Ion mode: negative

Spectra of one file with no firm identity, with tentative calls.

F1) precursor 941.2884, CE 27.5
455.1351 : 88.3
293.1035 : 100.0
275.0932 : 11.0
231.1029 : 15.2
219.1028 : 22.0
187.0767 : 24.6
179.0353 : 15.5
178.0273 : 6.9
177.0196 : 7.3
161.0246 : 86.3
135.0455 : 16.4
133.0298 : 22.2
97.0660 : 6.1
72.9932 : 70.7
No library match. No formula scored well. Small ions: 97.0660 C6H9O-, 72.9932 C2HO3-.

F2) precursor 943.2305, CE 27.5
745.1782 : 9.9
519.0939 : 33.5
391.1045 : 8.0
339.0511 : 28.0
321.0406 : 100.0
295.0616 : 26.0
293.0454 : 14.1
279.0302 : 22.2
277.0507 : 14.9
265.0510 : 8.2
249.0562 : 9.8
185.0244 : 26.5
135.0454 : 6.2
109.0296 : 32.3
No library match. No formula scored well. Small ions: 109.0296 C6H5O2-.

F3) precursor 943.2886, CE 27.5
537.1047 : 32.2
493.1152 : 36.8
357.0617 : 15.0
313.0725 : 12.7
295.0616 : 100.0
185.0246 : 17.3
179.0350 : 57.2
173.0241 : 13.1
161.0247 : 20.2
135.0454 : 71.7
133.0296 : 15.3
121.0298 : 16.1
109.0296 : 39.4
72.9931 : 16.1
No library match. No formula scored well. Small ions: 109.0296 C6H5O2-, 72.9931 C2HO3-.
